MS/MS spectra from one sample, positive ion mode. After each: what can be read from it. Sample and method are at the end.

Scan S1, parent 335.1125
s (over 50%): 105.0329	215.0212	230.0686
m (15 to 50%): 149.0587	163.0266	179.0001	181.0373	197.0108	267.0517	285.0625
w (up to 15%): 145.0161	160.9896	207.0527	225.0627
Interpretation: Reads as metal adduct ion. Eluted at 3.7 min.

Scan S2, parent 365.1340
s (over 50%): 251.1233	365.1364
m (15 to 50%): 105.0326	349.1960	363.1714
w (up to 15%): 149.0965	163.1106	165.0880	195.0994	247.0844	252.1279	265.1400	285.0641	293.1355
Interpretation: Tentative composition C20H22NaO5+. A better scan would help confirm this. Eluted at 3.8 min.

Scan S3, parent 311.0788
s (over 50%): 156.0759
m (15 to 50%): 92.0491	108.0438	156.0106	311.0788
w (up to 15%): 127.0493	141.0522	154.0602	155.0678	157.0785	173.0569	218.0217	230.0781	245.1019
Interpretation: [M+H]+ of C12H14N4O4S, probably Sulfadimethoxine, COc1cc(NS(=O)(=O)c2ccc(N)cc2)nc(OC)n1. Class: Benzene and substituted derivatives. A better scan would help confirm this. Eluted at 3.8 min.
Peaks:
- 92.0491: C6H6N+ (*c1ccc(N)cc1)
- 108.0438: C6H6NO+
- 154.0602: C6H8N3O2+ (*Nc1cc(OC)nc(OC)n1)
- 156.0106: C6H6NO2S+ (*S(=O)(=O)c1ccc(N)cc1)
- 156.0759: C6H10N3O2+ (*Nc1cc(OC)nc(OC)n1)
- 173.0569: C6H9N2O4+
- 245.1019: C12H13N4O2+ (H2O2S lost)
- 311.0788: C12H15N4O4S+ precursor
Possible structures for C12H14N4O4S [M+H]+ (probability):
- Sulfadimethoxine, COc1cc(NS(=O)(=O)c2ccc(N)cc2)nc(OC)n1 (0.74)
- sulphamoprine, COc1cc(OC)nc(NS(=O)(=O)c2ccc(N)cc2)n1 (0.08)
- Sulfadoxine, COc1ncnc(NS(=O)(=O)c2ccc(N)cc2)c1OC (0.05)
- other (0.13)

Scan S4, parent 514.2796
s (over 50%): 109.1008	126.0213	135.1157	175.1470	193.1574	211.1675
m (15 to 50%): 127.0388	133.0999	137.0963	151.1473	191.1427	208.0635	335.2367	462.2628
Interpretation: Tentatively CC(CCC(=O)NCCS(=O)(=O)O)C1CCC2C3C(O)CC4CC(O)CCC4(C)C3CC(=O)C12C or a related isomer (C26H43NO7S, [M+H]+). Class: Steroids and steroid derivatives. A better scan would help confirm this. Eluted at 3.9 min.
Peaks:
- 109.1008: C8H13+
- 126.0213: C2H8NO3S+
- 127.0388: C6H7O3+
- 133.0999: C10H13+
- 135.1157: C10H15+
- 137.0963: C9H13O+
- 151.1473: C11H19+
- 175.1470: C13H19+
- 191.1427: C13H19O+
- 193.1574: C13H21O+
- 208.0635: C7H14NO4S+
- 211.1675: C13H23O2+
Possible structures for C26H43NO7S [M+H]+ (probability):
- CC(CCC(=O)NCCS(=O)(=O)O)C1CCC2C3C(O)CC4CC(O)CCC4(C)C3CC(=O)C12C (0.34)
- other (0.66)

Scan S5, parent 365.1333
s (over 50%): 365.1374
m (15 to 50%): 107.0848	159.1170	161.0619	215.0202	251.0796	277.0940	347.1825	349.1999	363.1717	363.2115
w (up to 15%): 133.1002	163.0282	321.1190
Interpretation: Tentative composition C20H22NaO5+. A better scan would help confirm this. Eluted at 3.9 min.

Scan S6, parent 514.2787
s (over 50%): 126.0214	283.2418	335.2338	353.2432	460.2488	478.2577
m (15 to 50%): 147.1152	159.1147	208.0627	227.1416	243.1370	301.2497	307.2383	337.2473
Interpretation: Tentative composition C26H44NO7S+. A better scan would help confirm this. Eluted at 4.1 min.
Peaks:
- 126.0214: C2H8NO3S+
- 147.1152: C11H15+
- 159.1147: C12H15+
- 208.0627: C7H14NO4S+
- 227.1416: C16H19O+
- 243.1370: C16H19O2+
- 301.2497: C21H33O+
- 307.2383: C23H31+
- 335.2338: C24H31O+
- 353.2432: C24H33O2+
- 460.2488: C26H38NO4S+ (3 H2O lost)
- 478.2577: C26H40NO5S+ (2 H2O lost)
Possible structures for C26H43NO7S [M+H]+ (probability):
- CC(CCC(=O)NCCS(=O)(=O)O)C1CCC2C3C(OO)C=C4CC(O)CCC4(C)C3CCC12C (in silico) (0.05)
- CC(CCC(=O)NCCS(=O)(=O)O)C1CCC2C3C(=O)C(O)C4CC(O)CCC4(C)C3CCC12C (in silico) (0.04)
- 7-oxo-taurodeoxycholate, CC(CCC(=O)NCCS(=O)(=O)O)C1CCC2C3C(=O)CC4CC(O)CCC4(C)C3CC(O)C12C (0.04)
- other (0.87)

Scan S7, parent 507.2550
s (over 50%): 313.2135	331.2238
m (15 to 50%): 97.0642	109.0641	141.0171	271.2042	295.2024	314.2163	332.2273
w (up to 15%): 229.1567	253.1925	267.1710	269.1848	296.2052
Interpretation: Ion C27H39O9+, likely [M+H]+ of C27H38O9; structure open. A better scan would help confirm this. Eluted at 4.1 min.
Peaks:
- 97.0642: C6H9O+
- 109.0641: C7H9O+
- 141.0171: C6H5O4+
- 229.1567: C16H21O+
- 253.1925: C19H25+
- 267.1710: C19H23O+
- 271.2042: C19H27O+
- 295.2024: C21H27O+
- 313.2135: C21H29O2+
- 331.2238: C21H31O3+
Possible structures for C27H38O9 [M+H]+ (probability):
- 11-Hydroxyprogesterone 11-glucuronide, CC(=O)C1CCC2C3CCC4=CC(=O)CCC4(C)C3C(OC3OC(C(=O)O)C(O)C(O)C3O)CC12C (0.21)
- other (0.79)

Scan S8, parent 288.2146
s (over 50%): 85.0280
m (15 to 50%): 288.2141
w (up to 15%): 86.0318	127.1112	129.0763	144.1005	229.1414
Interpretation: Tentative composition C15H30NO4+. A better scan would help confirm this. Eluted at 4.2 min.
Peaks:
- 85.0280: C4H5O2+
- 144.1005: C7H14NO2+
- 229.1414: C12H21O4+ (C3H9N lost)
- 288.2141: C15H30NO4+ precursor

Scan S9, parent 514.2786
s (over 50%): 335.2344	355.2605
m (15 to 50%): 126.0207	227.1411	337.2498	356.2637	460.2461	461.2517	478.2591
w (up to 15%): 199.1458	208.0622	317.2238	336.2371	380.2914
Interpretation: Ion C26H44NO7S+, likely [M+H]+ of C26H43NO7S; structure open. Class: Steroids and steroid derivatives. Eluted at 4.3 min.
Peaks:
- 126.0207: C2H8NO3S+
- 199.1458: C15H19+
- 227.1411: C16H19O+
- 317.2238: C24H29+
- 335.2344: C24H31O+
- 337.2498: C24H33O+
- 355.2605: C24H35O2+
- 460.2461: C26H38NO4S+ (3 H2O lost)
- 478.2591: C26H40NO5S+ (2 H2O lost)
Possible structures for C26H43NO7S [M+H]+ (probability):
- 7-oxo-taurodeoxycholate, CC(CCC(=O)NCCS(=O)(=O)O)C1CCC2C3C(=O)CC4CC(O)CCC4(C)C3CC(O)C12C (0.09)
- CC(CCC(=O)NCCS(=O)(=O)O)C1CCC23C4C(CC(O)C12C)C1(C)CCC(O)CC1CC43O (0.03)
- other (0.88)

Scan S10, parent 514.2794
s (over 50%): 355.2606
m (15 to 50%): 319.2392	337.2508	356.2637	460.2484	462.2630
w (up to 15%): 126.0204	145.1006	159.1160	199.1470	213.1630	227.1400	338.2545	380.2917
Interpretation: Ion C26H44NO7S+, likely [M+H]+ of C26H43NO7S; structure open. Class: Steroids and steroid derivatives. Eluted at 4.4 min.
Peaks:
- 126.0204: C2H8NO3S+
- 145.1006: C11H13+
- 159.1160: C12H15+
- 199.1470: C15H19+
- 213.1630: C16H21+
- 227.1400: C16H19O+
- 319.2392: C24H31+
- 337.2508: C24H33O+
- 355.2606: C24H35O2+
- 460.2484: C26H38NO4S+ (3 H2O lost)
Possible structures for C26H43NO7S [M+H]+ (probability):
- 7-oxo-taurodeoxycholate, CC(CCC(=O)NCCS(=O)(=O)O)C1CCC2C3C(=O)CC4CC(O)CCC4(C)C3CC(O)C12C (0.09)
- CC(CCC(=O)NCCS(=O)(=O)O)C1CCC23C4C(CC(O)C12C)C1(C)CCC(O)CC1CC43O (0.03)
- other (0.88)

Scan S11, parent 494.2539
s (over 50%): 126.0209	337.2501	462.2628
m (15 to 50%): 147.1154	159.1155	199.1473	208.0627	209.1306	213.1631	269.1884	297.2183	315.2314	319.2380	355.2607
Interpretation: Tentative composition C26H40NO6S+. Class: Steroids and steroid derivatives. Eluted at 4.4 min.
Peaks:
- 126.0209: C2H8NO3S+
- 147.1154: C11H15+
- 159.1155: C12H15+
- 199.1473: C15H19+
- 208.0627: C7H14NO4S+
- 209.1306: C16H17+
- 213.1631: C16H21+
- 269.1884: C19H25O+
- 297.2183: C21H29O+
- 319.2380: C24H31+
- 337.2501: C24H33O+
- 355.2607: C24H35O2+

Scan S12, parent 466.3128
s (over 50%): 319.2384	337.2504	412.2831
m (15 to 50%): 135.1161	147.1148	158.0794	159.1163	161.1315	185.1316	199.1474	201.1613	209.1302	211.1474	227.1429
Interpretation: [M+H]+ of C26H43NO6; best candidate, uncertain: glycocholic acid, CC(CCC(=O)NCC(=O)O)C1CCC2C3C(O)CC4CC(O)CCC4(C)C3CC(O)C12C. Class: Steroids and steroid derivatives. Eluted at 4.4 min.
Peaks:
- 135.1161: C10H15+
- 147.1148: C11H15+
- 158.0794: C7H12NO3+
- 159.1163: C12H15+
- 161.1315: C12H17+
- 185.1316: C14H17+
- 199.1474: C15H19+
- 201.1613: C15H21+
- 209.1302: C16H17+
- 211.1474: C16H19+
- 227.1429: C16H19O+
- 319.2384: C24H31+
- 337.2504: C24H33O+
- 412.2831: C26H38NO3+ (3 H2O lost)
Possible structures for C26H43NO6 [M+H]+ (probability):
- glycocholic acid, CC(CCC(=O)NCC(=O)O)C1CCC2C3C(O)CC4CC(O)CCC4(C)C3CC(O)C12C (0.52)
- CC(CCC(=O)NCC(=O)O)C1CCC2C3(O)CCC4CC(O)CCC4(C)C3CC(O)C12C (0.07)
- glycohyocholic acid, CC(CCC(=O)NCC(=O)O)C1CCC2C3C(O)C(O)C4CC(O)CCC4(C)C3CCC12C (0.06)
- other (0.35)

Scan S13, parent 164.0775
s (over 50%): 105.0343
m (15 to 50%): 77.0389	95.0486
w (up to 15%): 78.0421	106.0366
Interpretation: Ion formula C10H11O2+; adduct and structure open. What was isolated is the M+1 isotope of that ion. Eluted at 4.4 min.

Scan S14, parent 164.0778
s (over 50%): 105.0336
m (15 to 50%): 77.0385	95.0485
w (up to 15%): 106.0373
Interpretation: Ion formula C10H11O2+; adduct and structure open. What was isolated is the M+1 isotope of that ion. Eluted at 4.4 min.

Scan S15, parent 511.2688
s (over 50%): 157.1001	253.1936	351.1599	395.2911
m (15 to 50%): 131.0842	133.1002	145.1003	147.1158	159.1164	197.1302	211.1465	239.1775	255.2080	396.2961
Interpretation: Ion C27H43O7S+, likely [M+H]+ of C27H42O7S; structure open. Class: Steroids and steroid derivatives. Eluted at 4.4 min.
Peaks:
- 131.0842: C10H11+
- 133.1002: C10H13+
- 145.1003: C11H13+
- 147.1158: C11H15+
- 157.1001: C12H13+
- 159.1164: C12H15+
- 197.1302: C15H17+
- 211.1465: C16H19+
- 239.1775: C18H23+
- 253.1936: C19H25+
- 255.2080: C19H27+
- 351.1599: C19H27O4S+

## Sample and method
Source: Homo sapiens
Acquired on: maXis
Preparation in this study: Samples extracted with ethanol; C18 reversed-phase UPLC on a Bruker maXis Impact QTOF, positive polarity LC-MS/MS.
Material: feces
Method: C18 RP-UPLC maXis Impact positive mode
Clinical group: healthy late preterm infant
